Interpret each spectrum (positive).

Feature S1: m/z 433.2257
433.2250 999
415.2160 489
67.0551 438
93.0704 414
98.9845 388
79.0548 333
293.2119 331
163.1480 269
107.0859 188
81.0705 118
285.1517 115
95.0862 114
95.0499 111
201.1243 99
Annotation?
By mass alone: 107.0859 C8H11+, 93.0704 C7H9+, 81.0705 C6H9+, 79.0548 C6H7+. Observed at 3.6 min.

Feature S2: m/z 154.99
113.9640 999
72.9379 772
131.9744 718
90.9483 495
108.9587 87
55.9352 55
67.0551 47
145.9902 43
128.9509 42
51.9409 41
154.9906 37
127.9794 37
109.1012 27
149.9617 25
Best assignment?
Reads as inorganic or metal-containing ion. (p = 0.80). Observed at 3.5 min.

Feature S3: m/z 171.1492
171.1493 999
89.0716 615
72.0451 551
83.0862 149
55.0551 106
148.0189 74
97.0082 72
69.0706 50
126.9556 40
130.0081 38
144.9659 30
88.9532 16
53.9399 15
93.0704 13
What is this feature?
By mass alone: 89.0716 C3H9N2O+, 83.0862 C6H11+. Observed at 3.5 min.

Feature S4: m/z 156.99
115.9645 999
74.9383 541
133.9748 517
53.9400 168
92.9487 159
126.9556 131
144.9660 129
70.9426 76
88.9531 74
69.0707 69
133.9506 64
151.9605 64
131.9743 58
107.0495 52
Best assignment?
Reads as inorganic or metal-containing ion. (p = 0.80). Observed at 3.6 min.

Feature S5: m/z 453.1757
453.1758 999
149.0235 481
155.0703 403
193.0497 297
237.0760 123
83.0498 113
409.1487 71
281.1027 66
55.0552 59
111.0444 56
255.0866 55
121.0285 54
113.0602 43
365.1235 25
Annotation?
By mass alone: 155.0703 C8H11O3+, 113.0602 C6H9O2+, 111.0444 C6H7O2+. Observed at 3.4 min.

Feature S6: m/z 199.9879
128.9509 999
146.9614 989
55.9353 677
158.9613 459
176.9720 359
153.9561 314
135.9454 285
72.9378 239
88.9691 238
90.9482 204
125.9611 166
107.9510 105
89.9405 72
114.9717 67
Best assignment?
Reads as inorganic or metal-containing ion. (p = 0.80). Observed at 3.4 min.

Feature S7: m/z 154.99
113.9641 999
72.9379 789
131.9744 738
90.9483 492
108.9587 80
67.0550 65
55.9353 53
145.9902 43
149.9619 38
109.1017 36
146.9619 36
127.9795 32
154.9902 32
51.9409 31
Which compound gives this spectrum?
Reads as inorganic or metal-containing ion. (p = 0.80). Observed at 3.5 min.

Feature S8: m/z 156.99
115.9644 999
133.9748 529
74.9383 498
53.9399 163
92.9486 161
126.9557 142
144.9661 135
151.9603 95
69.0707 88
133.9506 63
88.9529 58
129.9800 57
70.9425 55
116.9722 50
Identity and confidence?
Reads as inorganic or metal-containing ion. (p = 0.80). Observed at 3.5 min.

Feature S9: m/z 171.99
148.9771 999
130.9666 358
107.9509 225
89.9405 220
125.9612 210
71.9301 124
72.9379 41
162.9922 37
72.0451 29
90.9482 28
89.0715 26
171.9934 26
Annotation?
Reads as inorganic or metal-containing ion. (p = 0.80). Observed at 3.5 min.

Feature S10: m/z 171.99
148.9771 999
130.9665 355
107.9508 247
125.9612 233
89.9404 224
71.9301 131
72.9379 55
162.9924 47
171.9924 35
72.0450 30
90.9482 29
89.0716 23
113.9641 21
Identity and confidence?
Reads as inorganic or metal-containing ion. (p = 0.80). Observed at 3.6 min.

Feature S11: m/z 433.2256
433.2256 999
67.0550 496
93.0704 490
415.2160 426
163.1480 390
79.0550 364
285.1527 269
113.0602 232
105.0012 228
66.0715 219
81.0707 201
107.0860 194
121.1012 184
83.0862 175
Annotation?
By mass alone: 163.1480 C12H19+, 121.1012 C9H13+, 113.0602 C6H9O2+, 107.0860 C8H11+, 93.0704 C7H9+. Observed at 3.6 min.

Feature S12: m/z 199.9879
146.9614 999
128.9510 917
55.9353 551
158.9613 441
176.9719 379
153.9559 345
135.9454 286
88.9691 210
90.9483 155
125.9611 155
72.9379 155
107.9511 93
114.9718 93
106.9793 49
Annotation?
Reads as inorganic or metal-containing ion. (p = 0.80). Observed at 3.5 min.

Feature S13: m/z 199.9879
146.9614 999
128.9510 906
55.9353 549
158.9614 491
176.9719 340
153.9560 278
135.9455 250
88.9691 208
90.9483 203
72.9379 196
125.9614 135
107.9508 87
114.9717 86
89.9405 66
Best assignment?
Reads as inorganic or metal-containing ion. (p = 0.80). Observed at 3.6 min.

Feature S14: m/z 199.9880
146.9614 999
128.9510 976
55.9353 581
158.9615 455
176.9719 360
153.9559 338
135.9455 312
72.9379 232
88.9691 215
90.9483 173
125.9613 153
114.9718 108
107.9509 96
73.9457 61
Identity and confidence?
Reads as inorganic or metal-containing ion. (p = 0.80). Observed at 3.4 min.

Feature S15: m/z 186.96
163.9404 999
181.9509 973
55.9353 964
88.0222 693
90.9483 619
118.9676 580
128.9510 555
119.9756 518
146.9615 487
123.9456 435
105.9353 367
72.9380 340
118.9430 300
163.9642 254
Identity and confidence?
Reads as inorganic or metal-containing ion. (p = 0.80). Observed at 3.6 min.

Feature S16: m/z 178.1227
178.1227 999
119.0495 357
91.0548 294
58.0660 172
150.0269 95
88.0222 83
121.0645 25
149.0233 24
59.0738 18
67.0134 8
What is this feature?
By mass alone: 91.0548 C7H7+. Observed at 3.5 min.

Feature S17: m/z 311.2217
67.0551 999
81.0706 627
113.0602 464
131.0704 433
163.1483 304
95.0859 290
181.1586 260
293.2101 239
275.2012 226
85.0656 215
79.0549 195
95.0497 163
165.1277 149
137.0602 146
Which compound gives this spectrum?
By mass alone: 165.1277 C11H17O+, 163.1483 C12H19+, 137.0602 C8H9O2+, 131.0704 C6H11O3+, 113.0602 C6H9O2+, 95.0859 C7H11+, 95.0497 C6H7O+. Observed at 3.5 min.

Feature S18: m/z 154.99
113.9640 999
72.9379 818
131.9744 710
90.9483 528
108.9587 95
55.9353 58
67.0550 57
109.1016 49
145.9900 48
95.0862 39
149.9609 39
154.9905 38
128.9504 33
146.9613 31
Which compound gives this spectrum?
Reads as inorganic or metal-containing ion. (p = 0.80). Observed at 3.5 min.

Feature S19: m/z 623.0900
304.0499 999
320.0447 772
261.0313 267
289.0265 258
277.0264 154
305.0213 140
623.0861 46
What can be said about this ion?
Not annotated. Observed at 3.5 min.

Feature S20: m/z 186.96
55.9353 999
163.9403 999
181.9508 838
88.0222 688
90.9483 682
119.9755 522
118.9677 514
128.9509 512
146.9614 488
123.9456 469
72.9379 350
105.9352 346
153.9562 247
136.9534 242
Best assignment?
Reads as inorganic or metal-containing ion. (p = 0.80). Observed at 3.5 min.

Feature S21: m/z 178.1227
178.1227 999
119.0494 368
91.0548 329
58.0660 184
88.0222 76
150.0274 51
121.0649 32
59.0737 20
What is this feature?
By mass alone: 121.0649 C8H9O+, 91.0548 C7H7+. Observed at 3.6 min.

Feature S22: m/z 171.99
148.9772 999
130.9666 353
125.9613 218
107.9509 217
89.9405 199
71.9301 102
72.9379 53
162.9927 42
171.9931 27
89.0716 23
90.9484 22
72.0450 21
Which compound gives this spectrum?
Reads as inorganic or metal-containing ion. (p = 0.80). Observed at 3.5 min.

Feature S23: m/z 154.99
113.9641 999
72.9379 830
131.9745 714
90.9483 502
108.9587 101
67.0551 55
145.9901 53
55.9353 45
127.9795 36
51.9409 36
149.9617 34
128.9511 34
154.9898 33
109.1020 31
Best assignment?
Reads as inorganic or metal-containing ion. (p = 0.80). Observed at 3.4 min.

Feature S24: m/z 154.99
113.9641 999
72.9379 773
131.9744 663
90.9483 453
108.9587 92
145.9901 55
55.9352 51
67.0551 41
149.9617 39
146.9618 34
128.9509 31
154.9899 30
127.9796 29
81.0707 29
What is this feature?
Reads as inorganic or metal-containing ion. (p = 0.80). Observed at 3.6 min.

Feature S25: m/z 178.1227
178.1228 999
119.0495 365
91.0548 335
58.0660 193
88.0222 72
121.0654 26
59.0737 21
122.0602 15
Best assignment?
By mass alone: 121.0654 C8H9O+, 91.0548 C7H7+. Observed at 3.4 min.

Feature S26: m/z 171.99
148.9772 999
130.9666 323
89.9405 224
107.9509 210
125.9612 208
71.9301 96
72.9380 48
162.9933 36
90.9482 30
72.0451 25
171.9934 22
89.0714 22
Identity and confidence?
Reads as inorganic or metal-containing ion. (p = 0.80). Observed at 3.4 min.

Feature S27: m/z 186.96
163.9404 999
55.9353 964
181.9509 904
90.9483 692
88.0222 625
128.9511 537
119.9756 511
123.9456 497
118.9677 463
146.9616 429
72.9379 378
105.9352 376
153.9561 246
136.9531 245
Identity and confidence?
Reads as inorganic or metal-containing ion. (p = 0.80). Observed at 3.4 min.

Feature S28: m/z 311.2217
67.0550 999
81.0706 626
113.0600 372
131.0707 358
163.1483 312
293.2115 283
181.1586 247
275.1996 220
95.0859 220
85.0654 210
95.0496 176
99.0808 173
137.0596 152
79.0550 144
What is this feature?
By mass alone: 163.1483 C12H19+, 131.0707 C6H11O3+, 113.0600 C6H9O2+, 99.0808 C6H11O+, 95.0859 C7H11+, 95.0496 C6H7O+, 85.0654 C5H9O+. Observed at 3.5 min.

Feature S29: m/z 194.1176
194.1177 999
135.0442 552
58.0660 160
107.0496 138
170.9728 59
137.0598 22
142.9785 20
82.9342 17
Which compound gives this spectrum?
By mass alone: 107.0496 C7H7O+. Observed at 3.6 min.

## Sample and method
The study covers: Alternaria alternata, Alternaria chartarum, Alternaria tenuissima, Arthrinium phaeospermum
Acquired on: Q Exactive Plus
Preparation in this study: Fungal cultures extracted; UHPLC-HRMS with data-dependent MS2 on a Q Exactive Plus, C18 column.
Method: UHPLC-HRMS ddMS2 C18 Q Exactive Plus
Data set: environmental fungi dataset 01
Keywords: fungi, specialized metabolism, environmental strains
